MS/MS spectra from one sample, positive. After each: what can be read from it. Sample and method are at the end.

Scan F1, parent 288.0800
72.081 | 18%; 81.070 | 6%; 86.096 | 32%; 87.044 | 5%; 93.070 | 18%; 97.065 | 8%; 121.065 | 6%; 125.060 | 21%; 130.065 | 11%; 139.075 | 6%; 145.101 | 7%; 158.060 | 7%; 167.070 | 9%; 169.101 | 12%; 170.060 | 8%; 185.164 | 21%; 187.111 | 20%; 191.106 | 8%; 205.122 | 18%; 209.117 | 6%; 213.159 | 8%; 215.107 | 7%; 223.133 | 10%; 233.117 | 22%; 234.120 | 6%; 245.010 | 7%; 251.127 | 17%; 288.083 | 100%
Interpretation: Low-mass fragments fit 169.101 C13H13+, 145.101 C11H13+, 130.065 C9H8N+, 121.065 C8H9O+, 97.065 C6H9O+, 93.070 C7H9+, 87.044 C4H7O2+, 86.096 C5H12N+, 81.070 C6H9+, 72.081 C4H10N+. Possible markers: 130.065 (indole methylene), 86.096 (leucine or isoleucine immonium). No formula scored well. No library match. Eluted at 139 s.

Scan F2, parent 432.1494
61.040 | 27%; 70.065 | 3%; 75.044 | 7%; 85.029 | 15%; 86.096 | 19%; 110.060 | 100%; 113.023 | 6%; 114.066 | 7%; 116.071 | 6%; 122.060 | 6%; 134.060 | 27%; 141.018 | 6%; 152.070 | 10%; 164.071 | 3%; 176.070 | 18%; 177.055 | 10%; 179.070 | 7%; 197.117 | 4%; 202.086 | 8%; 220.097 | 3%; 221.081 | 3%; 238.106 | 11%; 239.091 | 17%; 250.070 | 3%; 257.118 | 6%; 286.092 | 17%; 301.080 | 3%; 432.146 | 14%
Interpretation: Tentative composition C18H26NO11+. Estimated probability 0.82. Eluted at 126 s.
Peak formulas, by exact mass: 75.044 C3H7O2+; 85.029 C4H5O2+; 86.096 C5H12N+; 110.060 C6H8NO+; 113.023 C5H5O3+; 116.071 C5H10NO2+; 122.060 C7H8NO+; 134.060 C8H8NO+; 141.018 C6H5O4+; 152.070 C8H10NO2+; 176.070 C10H10NO2+; 177.055 C10H9O3+; 179.070 C10H11O3+; 202.086 C12H12NO2+; 239.091 C12H15O5+; 286.092 C12H16NO7+; 432.146 C18H26NO11+ precursor

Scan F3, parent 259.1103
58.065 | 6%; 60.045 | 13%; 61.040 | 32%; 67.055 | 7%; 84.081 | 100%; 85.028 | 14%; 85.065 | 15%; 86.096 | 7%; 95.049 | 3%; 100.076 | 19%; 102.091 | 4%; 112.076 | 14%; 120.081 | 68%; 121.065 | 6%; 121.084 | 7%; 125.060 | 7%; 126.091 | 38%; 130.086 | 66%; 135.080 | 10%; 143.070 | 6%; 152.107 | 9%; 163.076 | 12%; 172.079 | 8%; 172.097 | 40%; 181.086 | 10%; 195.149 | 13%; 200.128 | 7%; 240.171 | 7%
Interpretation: Tentative composition C11H19N2O3S+. Estimated probability 0.57. Eluted at 115 s.
Peak formulas, by exact mass: 58.065 C3H8N+; 60.045 C2H6NO+; 67.055 C5H7+; 84.081 C5H10N+; 85.028 C4H5O2+; 85.065 C5H9O+; 86.096 C5H12N+; 100.076 C5H10NO+; 112.076 C6H10NO+; 120.081 C8H10N+; 121.065 C8H9O+; 125.060 C7H9O2+; 126.091 C7H12NO+; 130.086 C6H12NO2+; 135.080 C9H11O+; 143.070 C7H11O3+; 152.107 C9H14NO+; 163.076 C10H11O2+ (CH8N2OS lost); 172.079 C8H14NOS+ (C3H5NO2 lost); 172.097 C8H14NO3+ (C3H5NS lost); 181.086 C10H13O3+ (CH6N2S lost); 195.149 C11H19N2O+ (O2S lost); 200.128 C10H18NO3+ (CHNS lost)

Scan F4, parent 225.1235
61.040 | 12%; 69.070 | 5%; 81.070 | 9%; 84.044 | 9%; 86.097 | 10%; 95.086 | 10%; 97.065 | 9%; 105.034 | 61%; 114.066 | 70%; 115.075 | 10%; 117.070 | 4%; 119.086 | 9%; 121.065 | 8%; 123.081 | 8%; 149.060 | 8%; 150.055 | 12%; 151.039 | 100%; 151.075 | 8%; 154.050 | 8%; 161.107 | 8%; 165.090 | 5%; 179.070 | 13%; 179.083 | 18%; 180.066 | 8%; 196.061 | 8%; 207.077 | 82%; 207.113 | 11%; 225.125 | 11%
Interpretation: Tentative composition C11H17N2O3+. Estimated probability 0.78. Eluted at 75 s.
Peak formulas, by exact mass: 69.070 C5H9+; 81.070 C6H9+; 84.044 C4H6NO+; 86.097 C5H12N+; 95.086 C7H11+; 97.065 C6H9O+; 105.034 C7H5O+; 115.075 C6H11O2+; 117.070 C9H9+; 119.086 C9H11+; 121.065 C8H9O+; 123.081 C8H11O+; 149.060 C9H9O2+ (C2H8N2O lost); 150.055 C8H8NO2+ (C3H9NO lost); 151.039 C8H7O3+ (C3H10N2 lost); 151.075 C9H11O2+ (C2H6N2O lost); 154.050 C7H8NO3+ (C4H9N lost); 161.107 C10H13N2+ (CH2O2 + H2O lost); 165.090 C10H13O2+ (CH4N2O lost); 179.070 C10H11O3+ (CH6N2 lost); 180.066 C9H10NO3+ (C2H7N lost); 207.113 C11H15N2O2+ (H2O lost); 225.125 C11H17N2O3+ precursor
Ranked candidates for C11H16N2O3 [M+H]+: Butalbital, C=CCC1(CC(C)C)C(=O)NC(=O)NC1=O: 0.22; Vinbarbital, CCC=C(C)C1(CC)C(=O)NC(=O)NC1=O: 0.18; Talbutal, C=CCC1(C(C)CC)C(=O)NC(=O)NC1=O: 0.04; 5-Allyl-5-butylbarbituric acid, C=CCC1(CCCC)C(=O)NC(=O)NC1=O: 0.04; other: 0.52

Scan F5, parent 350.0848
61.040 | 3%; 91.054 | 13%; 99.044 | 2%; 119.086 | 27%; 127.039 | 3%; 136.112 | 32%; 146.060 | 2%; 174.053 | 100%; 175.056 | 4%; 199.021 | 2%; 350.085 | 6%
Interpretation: [M+Na]+ of C14H17NO8; probably Acetaminophen glucuronide, CC(=O)Nc1ccc(OC2OC(C(=O)O)C(O)C(O)C2O)cc1 or a near isomer. Class: Organooxygen compounds. Estimated probability 0.79. Eluted at 73 s.
Peak formulas, by exact mass: 91.054 C7H7+; 119.086 C9H11+; 136.112 C9H14N+; 174.053 C8H9NNaO2+; 350.085 C14H17NNaO8+ precursor
Ranked candidates for C14H17NO8 [M+Na]+: Acetaminophen glucuronide, CC(=O)Nc1ccc(OC2OC(C(=O)O)C(O)C(O)C2O)cc1: 0.42; other: 0.58

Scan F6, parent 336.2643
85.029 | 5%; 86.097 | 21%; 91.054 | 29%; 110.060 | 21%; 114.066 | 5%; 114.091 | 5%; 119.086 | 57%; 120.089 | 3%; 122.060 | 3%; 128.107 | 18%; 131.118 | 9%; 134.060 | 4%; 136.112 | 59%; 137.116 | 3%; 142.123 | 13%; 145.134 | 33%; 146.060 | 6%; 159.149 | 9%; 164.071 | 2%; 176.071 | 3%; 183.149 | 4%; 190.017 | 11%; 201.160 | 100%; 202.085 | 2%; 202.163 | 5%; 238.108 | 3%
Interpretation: Ranked ion formulas (unconfirmed): C19H34N3O2+ (93% of fragment height). If C19H34N3O2+: peaks explained: 201.160 C10H21N2O2+, 159.149 C8H19N2O+, 146.060 C9H8NO+, 145.134 C7H17N2O+, 142.123 C8H16NO+, 136.112 C9H14N+, 131.118 C6H15N2O+, 128.107 C7H14NO+, 119.086 C9H11+, 114.091 C6H12NO+, 114.066 C4H8N3O+, 110.060 C6H8NO+, 91.054 C7H7+, 86.097 C5H12N+, 85.029 C4H5O2+. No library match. Eluted at 73 s.

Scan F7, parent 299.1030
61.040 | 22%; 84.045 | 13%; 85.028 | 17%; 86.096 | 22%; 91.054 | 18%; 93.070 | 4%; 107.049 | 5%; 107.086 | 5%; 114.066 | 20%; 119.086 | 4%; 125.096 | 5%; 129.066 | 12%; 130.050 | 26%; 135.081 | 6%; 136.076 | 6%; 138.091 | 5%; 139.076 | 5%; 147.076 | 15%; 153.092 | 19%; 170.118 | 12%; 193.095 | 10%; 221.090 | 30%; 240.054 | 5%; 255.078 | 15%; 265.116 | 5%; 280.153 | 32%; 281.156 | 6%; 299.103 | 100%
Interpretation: Neutral losses: H2S to 265.116. Low-mass fragments fit 153.092 C9H13O2+, 147.076 C5H11N2O3+, 136.076 C8H10NO+, 135.081 C9H11O+, 130.050 C5H8NO3+, 129.066 C5H9N2O2+, 125.096 C8H13O+, 119.086 C9H11+, 114.066 C4H8N3O+, 107.086 C8H11+, 107.049 C7H7O+, 93.070 C7H9+, 91.054 C7H7+, 86.096 C5H12N+, 85.028 C4H5O2+, 84.045 C4H6NO+. Possible markers: 136.076 (tyrosine immonium), 91.054 (benzyl or tropylium), 86.096 (leucine or isoleucine immonium). No formula scored well. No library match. Eluted at 118 s.

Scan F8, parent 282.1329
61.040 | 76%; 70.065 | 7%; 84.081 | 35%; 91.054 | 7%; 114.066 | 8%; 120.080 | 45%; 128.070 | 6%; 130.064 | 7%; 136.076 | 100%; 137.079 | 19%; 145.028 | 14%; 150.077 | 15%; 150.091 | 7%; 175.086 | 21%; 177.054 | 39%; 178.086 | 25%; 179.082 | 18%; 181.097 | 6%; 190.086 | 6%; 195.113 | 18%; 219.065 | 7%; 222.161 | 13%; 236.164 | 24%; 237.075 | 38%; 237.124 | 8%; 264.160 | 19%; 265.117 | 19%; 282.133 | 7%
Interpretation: Tentative composition C14H20NO5+. Estimated probability 0.68. Eluted at 124 s.
Peak formulas, by exact mass: 70.065 C4H8N+; 84.081 C5H10N+; 91.054 C7H7+; 120.080 C8H10N+; 128.070 C6H10NO2+; 130.064 C9H8N+; 136.076 C8H10NO+; 145.028 C9H5O2+; 150.091 C9H12NO+; 177.054 C10H9O3+; 178.086 C10H12NO2+; 190.086 C11H12NO2+ (C3H8O3 lost); 219.065 C12H11O4+ (C2H9NO lost); 237.075 C12H13O5+ (C2H7N lost); 282.133 C14H20NO5+ precursor
Ranked candidates for C14H19NO5 [M+H]+: Sanfetrinem, COC1CCCC2C1=C(C(=O)O)N1C(=O)C(C(C)O)C21: 0.25; CC(C)(C)OC(=O)NC(Cc1ccc(O)cc1)C(=O)O: 0.12; other: 0.63

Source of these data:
Organism: Homo sapiens
MS platform: Q Exactive
Preparation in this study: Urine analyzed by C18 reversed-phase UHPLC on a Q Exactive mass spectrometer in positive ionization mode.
Method: C18 RP-UHPLC positive mode, Q Exactive
Clinical group: healthy
Material: urine
Data set: SEED Grants - - Urine
Tags: GNPS, Urine, SEED Grants, Metabolomics
